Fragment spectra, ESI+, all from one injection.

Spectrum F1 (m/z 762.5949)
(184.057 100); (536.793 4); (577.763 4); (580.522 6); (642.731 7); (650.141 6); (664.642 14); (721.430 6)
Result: Tentative composition C42H85NO8P+. A better scan would help confirm this. Retention 3639 s.

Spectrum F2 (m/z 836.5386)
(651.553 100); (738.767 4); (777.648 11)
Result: Tentative composition C46H79NO10P+. Retention 3644 s.
Peak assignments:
651.553 C40H75O6+

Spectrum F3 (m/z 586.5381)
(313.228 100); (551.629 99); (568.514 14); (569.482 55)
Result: Ion formula C35H72NO5+; adduct and structure open. A better scan would help confirm this. Some main peaks are unassigned, so the spectrum may be mixed. Retention 3647 s.

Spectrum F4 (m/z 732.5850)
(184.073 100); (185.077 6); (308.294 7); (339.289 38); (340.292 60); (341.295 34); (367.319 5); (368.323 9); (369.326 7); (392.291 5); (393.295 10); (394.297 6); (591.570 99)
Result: Tentative composition C41H83NO7P+. Likely class: Glycerophospholipids. Retention 3647 s.
Peak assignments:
591.570 C39H75O3+
392.291 C20H43NO4P+
367.319 C23H43O3+
339.289 C21H39O3+
308.294 C20H38NO+
184.073 C5H15NO4P+

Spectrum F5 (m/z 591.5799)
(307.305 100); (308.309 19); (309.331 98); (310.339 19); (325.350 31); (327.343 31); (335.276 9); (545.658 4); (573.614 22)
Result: Tentative composition C38H75N2O2+. A better scan would help confirm this. Some main peaks are unassigned, so the spectrum may be mixed. Retention 3648 s.

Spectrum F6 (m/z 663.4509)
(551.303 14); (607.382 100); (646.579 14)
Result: Tentative composition C42H64O4P+. A better scan would help confirm this. Some main peaks are unassigned, so the spectrum may be mixed. Retention 3649 s.

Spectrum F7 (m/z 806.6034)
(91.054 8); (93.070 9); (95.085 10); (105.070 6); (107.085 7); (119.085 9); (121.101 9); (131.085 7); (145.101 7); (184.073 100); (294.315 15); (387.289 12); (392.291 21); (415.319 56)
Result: Tentative composition C47H85NO7P+. Retention 3650 s.
Peak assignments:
415.319 C27H43O3+
392.291 C20H43NO4P+
387.289 C25H39O3+
294.315 C20H40N+
184.073 C5H15NO4P+
145.101 C11H13+
131.085 C10H11+
121.101 C9H13+
119.085 C9H11+
107.085 C8H11+
105.070 C8H9+
95.085 C7H11+
93.070 C7H9+
91.054 C7H7+

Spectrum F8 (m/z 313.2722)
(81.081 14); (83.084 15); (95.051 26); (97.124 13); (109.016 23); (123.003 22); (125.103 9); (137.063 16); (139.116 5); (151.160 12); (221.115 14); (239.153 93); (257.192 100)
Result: Ion formula C19H37O3+; adduct and structure open. A better scan would help confirm this. Some main peaks are unassigned, so the spectrum may be mixed. Retention 3651 s.

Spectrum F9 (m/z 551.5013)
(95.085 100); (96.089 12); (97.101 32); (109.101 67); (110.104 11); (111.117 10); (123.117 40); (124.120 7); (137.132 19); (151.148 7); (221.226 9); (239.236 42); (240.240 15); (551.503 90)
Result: Ion formula C35H67O4+; adduct and structure open. Likely class: Glycerolipids. Retention 3651 s.
Peak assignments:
551.503 precursor
239.236 C16H31O+
221.226 C16H29+
151.148 C11H19+
137.132 C10H17+
123.117 C9H15+
111.117 C8H15+
109.101 C8H13+
97.101 C7H13+
95.085 C7H11+

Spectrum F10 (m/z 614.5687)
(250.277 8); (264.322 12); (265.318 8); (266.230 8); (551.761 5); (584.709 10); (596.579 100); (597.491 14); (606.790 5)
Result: Tentative composition C37H76NO5+. A better scan would help confirm this. Retention 3652 s.

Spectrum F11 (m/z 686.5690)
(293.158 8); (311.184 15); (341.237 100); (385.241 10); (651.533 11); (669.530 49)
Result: Ion formula C43H76NO5+; adduct and structure open. A better scan would help confirm this. Retention 3653 s.

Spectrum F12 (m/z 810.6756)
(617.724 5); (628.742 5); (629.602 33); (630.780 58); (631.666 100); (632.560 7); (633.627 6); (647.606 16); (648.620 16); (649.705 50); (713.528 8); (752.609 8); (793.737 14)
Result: Tentative composition C48H92NO8+. A better scan would help confirm this. Retention 3655 s.

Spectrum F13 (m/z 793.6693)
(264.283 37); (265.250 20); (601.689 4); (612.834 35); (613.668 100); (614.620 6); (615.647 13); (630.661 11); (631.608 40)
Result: Tentative composition C48H90NO7+. What was isolated is the M+1 isotope of that ion. Retention 3658 s.

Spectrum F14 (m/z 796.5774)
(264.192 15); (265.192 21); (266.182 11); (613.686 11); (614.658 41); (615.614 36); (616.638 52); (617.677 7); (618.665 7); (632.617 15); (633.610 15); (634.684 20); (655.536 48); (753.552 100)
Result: Tentative composition C43H84NNaO8P+. A better scan would help confirm this. Retention 3659 s.

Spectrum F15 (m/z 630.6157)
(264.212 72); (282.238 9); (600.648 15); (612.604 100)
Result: A weak lead: Cer 42:2;O2, C42H81NO3, [M+H-H2O]+. A better scan would help confirm this. Retention 3660 s.
Peak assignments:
612.604 C42H78NO+

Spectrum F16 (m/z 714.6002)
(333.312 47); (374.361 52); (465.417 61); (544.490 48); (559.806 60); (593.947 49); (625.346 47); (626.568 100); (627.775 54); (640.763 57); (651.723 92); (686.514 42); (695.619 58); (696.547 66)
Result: Tentative composition C45H80NO5+. Retention 3662 s.

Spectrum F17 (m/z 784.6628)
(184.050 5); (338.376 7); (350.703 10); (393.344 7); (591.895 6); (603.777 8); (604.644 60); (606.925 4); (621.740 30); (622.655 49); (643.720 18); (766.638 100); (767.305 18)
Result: Tentative composition C46H90NO8+. A better scan would help confirm this. Retention 3664 s.

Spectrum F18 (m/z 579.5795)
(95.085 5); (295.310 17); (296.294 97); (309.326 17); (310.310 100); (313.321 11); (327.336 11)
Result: Likely N-[2-(heptadecanoylamino)ethyl]octadecanamide, CCCCCCCCCCCCCCCCCC(=O)NCCNC(=O)CCCCCCCCCCCCCCCC or a close isomer (C37H74N2O2, [M+H]+). Likely class: Fatty Acyls. Retention 3665 s.
Structure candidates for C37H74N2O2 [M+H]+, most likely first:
N-[2-(heptadecanoylamino)ethyl]octadecanamide, CCCCCCCCCCCCCCCCCC(=O)NCCNC(=O)CCCCCCCCCCCCCCCC: 0.74
not listed: 0.26
Peak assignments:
327.336 C20H43N2O+
313.321 C19H41N2O+
310.310 C20H40NO+
309.326 C20H41N2+
296.294 C19H38NO+
295.310 C19H39N2+
95.085 C7H11+

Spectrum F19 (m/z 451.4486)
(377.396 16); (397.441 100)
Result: Tentative composition C30H59O2+. Another ion of the same compound would help confirm this. Retention 3667 s.
Peak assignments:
397.441 C27H57O+

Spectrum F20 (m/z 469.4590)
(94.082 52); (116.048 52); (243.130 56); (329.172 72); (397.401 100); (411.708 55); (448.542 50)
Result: Tentative composition C30H61O3+. Retention 3667 s.

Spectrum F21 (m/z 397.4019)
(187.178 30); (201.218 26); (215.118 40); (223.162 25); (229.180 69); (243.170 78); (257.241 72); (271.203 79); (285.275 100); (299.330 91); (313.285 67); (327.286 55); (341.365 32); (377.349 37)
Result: Tentative composition C26H53O2+. Some main peaks are unassigned, so the spectrum may be mixed. Retention 3667 s.

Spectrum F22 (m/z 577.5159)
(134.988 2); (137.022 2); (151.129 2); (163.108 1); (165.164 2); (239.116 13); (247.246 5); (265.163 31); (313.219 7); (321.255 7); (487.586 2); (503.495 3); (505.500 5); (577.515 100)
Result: Ion formula C37H69O4+; adduct and structure open. A better scan would help confirm this. Retention 3668 s.

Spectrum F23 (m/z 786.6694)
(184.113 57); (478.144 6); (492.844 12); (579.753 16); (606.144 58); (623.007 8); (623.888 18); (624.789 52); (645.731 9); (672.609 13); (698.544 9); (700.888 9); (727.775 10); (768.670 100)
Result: Tentative composition C46H90NO8+. What was isolated is the M+2 isotope of that ion. Retention 3671 s.

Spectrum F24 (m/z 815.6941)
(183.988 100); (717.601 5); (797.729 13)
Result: Probably SM 42:1;O2, C47H95N2O6P, as [M+H]+. A better scan would help confirm this. Retention 3675 s.

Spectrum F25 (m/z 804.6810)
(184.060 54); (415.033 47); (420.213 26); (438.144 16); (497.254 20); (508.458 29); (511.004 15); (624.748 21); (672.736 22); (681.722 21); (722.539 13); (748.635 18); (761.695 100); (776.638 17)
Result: Tentative composition C46H95NO7P+. A better scan would help confirm this. Retention 3677 s.

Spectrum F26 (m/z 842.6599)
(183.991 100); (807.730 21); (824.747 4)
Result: Tentative composition C48H93NO8P+. Retention 3678 s.
Peak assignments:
183.991 C7H5O4P+•

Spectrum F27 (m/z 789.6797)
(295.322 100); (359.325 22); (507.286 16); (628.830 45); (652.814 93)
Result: Tentative composition C45H94N2O6P+. A better scan would help confirm this. Retention 3681 s.

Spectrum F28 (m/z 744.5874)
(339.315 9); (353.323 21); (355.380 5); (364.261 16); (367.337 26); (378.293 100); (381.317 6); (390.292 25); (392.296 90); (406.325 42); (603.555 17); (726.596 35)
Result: Probably PE 37:0, C42H84NO8P, as [M+H-H2O]+. Retention 3684 s.

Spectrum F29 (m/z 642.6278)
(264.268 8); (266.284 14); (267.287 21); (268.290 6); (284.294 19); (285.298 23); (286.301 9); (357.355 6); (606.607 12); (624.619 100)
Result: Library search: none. Formula candidates: C40H85NO2P+, score 0.09. Losses from the precursor: H2O to 624.619, 2 H2O to 606.607. Retention 3684 s.

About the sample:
Organism or sample type: Mus musculus
Mass spectrometer: LTQ Orbitrap Velos
Run details: method: LC-MS/MS lipidomics, positive mode, C18 150 mm; time: 4 days; extract: MPLEx chloroform/methanol, lipid phase; treatment: wild-type West Nile virus; strain: C57BL/6J; material: brain cortex
Title: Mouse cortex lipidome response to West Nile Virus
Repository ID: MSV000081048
